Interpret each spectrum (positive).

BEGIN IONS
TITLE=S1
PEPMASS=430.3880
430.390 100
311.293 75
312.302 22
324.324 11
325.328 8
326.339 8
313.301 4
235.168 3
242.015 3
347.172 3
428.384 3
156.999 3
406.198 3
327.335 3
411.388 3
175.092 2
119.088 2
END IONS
Tentatively bis(2-hydroxyethyl)-methyl-(2-octadecanoyloxyethyl)azanium, CCCCCCCCCCCCCCCCCC(=O)OCC[N+](C)(CCO)CCO or a related isomer (C25H52NO4, [M]+). Estimated probability 0.58. RT = 390 s.
Annotated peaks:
430.390: C25H52NO4+ (precursor)
326.339: C21H44NO+
324.324: C21H42NO+
311.293: C20H39O2+
235.168: C15H23O2+
Structure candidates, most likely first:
58% bis(2-hydroxyethyl)-methyl-(2-octadecanoyloxyethyl)azanium, CCCCCCCCCCCCCCCCCC(=O)OCC[N+](C)(CCO)CCO as [M]+
4% 2-(2-prop-2-enoxyethoxy)ethyl octadecanoate, C=CCOCCOCCOC(=O)CCCCCCCCCCCCCCCCC as [M+NH4]+
3% 2-[2-[2-(methylamino)ethoxy]ethoxy]ethyl octadecanoate, CCCCCCCCCCCCCCCCCC(=O)OCCOCCOCCNC as [M+H]+
35% something else

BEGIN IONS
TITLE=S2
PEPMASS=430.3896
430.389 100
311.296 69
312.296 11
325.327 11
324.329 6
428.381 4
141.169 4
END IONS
Best ion formula, uncertain: C25H52NO4+. A better scan would help confirm this. Estimated probability 0.82. RT = 390 s.
Annotated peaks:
430.389: C25H52NO4+ (precursor)
311.296: C20H39O2+

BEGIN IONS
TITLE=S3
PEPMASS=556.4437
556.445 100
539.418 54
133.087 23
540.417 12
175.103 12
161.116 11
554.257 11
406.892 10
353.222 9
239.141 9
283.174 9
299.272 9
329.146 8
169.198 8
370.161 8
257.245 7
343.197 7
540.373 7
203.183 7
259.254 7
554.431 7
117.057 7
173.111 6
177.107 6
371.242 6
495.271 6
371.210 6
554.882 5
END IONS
Best ion formula, uncertain: C28H62NO9+. RT = 394 s

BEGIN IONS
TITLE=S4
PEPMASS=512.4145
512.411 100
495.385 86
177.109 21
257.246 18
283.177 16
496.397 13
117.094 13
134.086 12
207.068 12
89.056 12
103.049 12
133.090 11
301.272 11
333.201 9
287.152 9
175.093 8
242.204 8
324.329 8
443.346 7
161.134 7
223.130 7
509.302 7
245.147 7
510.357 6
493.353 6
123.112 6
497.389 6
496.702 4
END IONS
Tentatively Dodecylheptaglycol, CCCCCCCCCCCCOCCOCCOCCOCCOCCOCCOCCO or a related isomer (C26H54O8, [M+NH4]+). A better scan would help confirm this. Estimated probability 0.63. RT = 395 s.
Annotated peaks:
512.411: C26H58NO8+ (precursor)
495.385: C26H55O8+ loss of NH3
283.177: C12H27O7+
257.246: C16H33O2+
Structure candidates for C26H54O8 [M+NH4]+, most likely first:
63% Dodecylheptaglycol, CCCCCCCCCCCCOCCOCCOCCOCCOCCOCCOCCO
37% something else

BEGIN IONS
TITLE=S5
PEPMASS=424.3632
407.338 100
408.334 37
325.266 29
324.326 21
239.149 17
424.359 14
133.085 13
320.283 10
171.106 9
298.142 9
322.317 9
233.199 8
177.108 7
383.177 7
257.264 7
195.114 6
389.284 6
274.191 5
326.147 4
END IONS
Best ion formula, uncertain: C22H50NO6+. Estimated probability 0.53. RT = 396 s.
Annotated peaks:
424.359: C22H50NO6+ (precursor)
408.334: C21H46NO6+ loss of CH4
407.338: C22H47O6+ loss of NH3
324.326: C21H42NO+
239.149: C10H23O6+

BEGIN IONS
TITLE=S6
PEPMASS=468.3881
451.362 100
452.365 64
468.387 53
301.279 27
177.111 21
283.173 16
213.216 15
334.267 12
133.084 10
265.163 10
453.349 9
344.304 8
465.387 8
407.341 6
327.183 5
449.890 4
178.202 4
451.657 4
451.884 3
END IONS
Ion C24H54NO7+, likely [M+NH4]+ of C24H50O7; structure open. A better scan would help confirm this. Estimated probability 0.70. RT = 397 s.
Annotated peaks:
468.387: C24H54NO7+ (precursor)
451.362: C24H51O7+ loss of NH3
283.173: C12H27O7+
Structure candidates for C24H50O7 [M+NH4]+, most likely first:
24% Hexaethylene glycol monododecyl ether, CCCCCCCCCCCCOCCOCCOCCOCCOCCOCCO
76% something else

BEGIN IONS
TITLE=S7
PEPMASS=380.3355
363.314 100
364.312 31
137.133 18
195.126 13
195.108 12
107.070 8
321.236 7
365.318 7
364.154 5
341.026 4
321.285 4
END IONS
Best ion formula, uncertain: C20H46NO5+. A better scan would help confirm this. RT = 399 s

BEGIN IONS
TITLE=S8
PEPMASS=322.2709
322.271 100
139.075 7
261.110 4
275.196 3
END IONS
Composition C18H37NNaO2+; not identified further. This ion alone may not settle the call. RT = 405 s

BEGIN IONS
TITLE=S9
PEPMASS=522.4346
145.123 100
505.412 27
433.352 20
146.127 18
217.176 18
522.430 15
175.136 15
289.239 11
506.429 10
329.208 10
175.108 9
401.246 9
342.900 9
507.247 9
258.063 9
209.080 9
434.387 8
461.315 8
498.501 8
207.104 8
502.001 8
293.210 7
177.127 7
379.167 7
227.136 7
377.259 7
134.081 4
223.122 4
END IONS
[M+NH4]+ of C28H56O7; best candidate, uncertain: 1,6,11,16,21,26,31-heptaoxacyclopentatriacontane, C1CCOCCCCOCCCCOCCCCOCCCCOCCCCOCCCCOC1. A better scan would help confirm this. Estimated probability 0.58. RT = 405 s.
Annotated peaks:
522.430: C28H60NO7+ (precursor)
505.412: C28H57O7+ loss of NH3
433.352: C24H49O6+ loss of C4H11NO
289.239: C16H33O4+
177.127: C12H17O+
175.136: C12H17N+•
145.123: C8H17O2+
Structure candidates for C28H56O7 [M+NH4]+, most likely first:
58% 1,6,11,16,21,26,31-heptaoxacyclopentatriacontane, C1CCOCCCCOCCCCOCCCCOCCCCOCCCCOCCCCOC1
42% something else

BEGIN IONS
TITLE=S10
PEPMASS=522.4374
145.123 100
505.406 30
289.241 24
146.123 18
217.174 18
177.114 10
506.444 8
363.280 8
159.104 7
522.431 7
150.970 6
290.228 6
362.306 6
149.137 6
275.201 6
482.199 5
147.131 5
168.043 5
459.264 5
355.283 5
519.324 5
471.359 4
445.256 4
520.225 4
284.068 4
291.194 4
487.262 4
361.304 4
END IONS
[M+NH4]+ of C28H56O7; best candidate, uncertain: 1,6,11,16,21,26,31-heptaoxacyclopentatriacontane, C1CCOCCCCOCCCCOCCCCOCCCCOCCCCOCCCCOC1. A better scan would help confirm this. Estimated probability 0.58. RT = 406 s.
Annotated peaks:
522.431: C28H60NO7+ (precursor)
505.406: C28H57O7+ loss of NH3
275.201: C18H27O2+
145.123: C8H17O2+
Structure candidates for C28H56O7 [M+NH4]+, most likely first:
58% 1,6,11,16,21,26,31-heptaoxacyclopentatriacontane, C1CCOCCCCOCCCCOCCCCOCCCCOCCCCOCCCCOC1
42% something else

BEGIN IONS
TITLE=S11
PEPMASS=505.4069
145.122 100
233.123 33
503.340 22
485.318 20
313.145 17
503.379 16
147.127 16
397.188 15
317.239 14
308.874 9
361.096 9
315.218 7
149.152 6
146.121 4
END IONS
Best ion formula, uncertain: C28H57O7+. This ion alone may not settle the call. RT = 406 s

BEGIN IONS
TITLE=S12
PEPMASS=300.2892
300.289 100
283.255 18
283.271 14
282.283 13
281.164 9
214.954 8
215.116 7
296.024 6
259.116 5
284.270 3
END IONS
Composition C18H38NO2+; not identified further. RT = 406 s

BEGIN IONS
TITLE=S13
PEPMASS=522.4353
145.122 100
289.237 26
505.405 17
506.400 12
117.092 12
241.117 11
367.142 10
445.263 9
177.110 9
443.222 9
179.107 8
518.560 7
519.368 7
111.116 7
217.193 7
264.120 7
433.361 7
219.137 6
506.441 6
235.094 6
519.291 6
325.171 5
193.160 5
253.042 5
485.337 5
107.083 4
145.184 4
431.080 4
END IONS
Best ion formula, uncertain: C28H60NO7+. Estimated probability 0.60. RT = 407 s.
Annotated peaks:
289.237: C16H33O4+
219.137: C14H19O2+
193.160: C13H21O+
179.107: C11H15O2+
145.122: C8H17O2+
117.092: C6H13O2+
111.116: C8H15+

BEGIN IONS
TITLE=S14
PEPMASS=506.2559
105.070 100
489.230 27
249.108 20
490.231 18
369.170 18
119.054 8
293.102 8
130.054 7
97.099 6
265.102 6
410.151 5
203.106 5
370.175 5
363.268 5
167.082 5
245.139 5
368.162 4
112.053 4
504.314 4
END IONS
Ion C30H36NO6+, likely [M+NH4]+ of C30H32O6; structure open. A better scan would help confirm this. Estimated probability 0.82. RT = 411 s.
Annotated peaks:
490.231: C30H34O6+•
489.230: C30H33O6+ loss of NH3
369.170: C22H25O5+
293.102: C15H17O6+
265.102: C21H13+
245.139: C12H21O5+
203.106: C13H15O2+
105.070: C8H9+
Structure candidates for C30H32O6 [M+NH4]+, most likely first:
18% Cc1ccc(C2OCC(C3OC(c4ccc(C)cc4)OC4COC(c5ccc(C)cc5)OC43)O2)cc1
82% something else

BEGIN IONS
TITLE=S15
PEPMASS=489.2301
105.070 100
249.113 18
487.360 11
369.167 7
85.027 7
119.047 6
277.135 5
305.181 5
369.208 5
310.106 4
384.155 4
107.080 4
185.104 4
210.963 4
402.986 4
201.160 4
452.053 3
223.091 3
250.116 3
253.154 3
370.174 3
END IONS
Best ion formula, uncertain: C30H33O6+. This ion alone may not settle the call. Estimated probability 0.61. RT = 412 s.
Annotated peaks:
369.208: C23H29O4+
369.167: C22H25O5+
249.113: C14H17O4+
105.070: C8H9+
85.027: C4H5O2+

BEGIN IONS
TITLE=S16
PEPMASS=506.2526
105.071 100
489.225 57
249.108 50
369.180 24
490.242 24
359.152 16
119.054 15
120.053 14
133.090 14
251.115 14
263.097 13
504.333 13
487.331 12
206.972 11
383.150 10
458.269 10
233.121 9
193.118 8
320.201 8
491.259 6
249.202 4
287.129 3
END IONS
Composition C30H36NO6+; not identified further. A better scan would help confirm this. RT = 413 s

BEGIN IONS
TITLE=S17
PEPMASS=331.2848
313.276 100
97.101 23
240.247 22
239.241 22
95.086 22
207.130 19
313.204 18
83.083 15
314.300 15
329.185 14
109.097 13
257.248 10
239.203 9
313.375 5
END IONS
Composition C19H39O4+; not identified further. RT = 422 s

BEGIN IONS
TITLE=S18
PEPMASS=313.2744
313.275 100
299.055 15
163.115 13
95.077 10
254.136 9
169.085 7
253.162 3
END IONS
Best ion formula, uncertain: C19H37O3+. A better scan would help confirm this. RT = 427 s

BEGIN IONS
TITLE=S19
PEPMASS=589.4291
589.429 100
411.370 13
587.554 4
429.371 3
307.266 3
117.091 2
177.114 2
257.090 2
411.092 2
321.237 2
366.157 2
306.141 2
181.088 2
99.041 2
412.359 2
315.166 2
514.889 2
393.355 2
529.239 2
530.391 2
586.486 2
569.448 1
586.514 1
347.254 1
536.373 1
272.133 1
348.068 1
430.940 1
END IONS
Best ion formula, uncertain: C30H62NaO9+. This ion alone may not settle the call. RT = 432 s

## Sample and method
Organism: Homo sapiens
Acquired on: maXis
Preparation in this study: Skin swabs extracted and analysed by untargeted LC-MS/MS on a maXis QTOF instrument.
Material: skin swab
Clinical group: psoriasis
Dataset: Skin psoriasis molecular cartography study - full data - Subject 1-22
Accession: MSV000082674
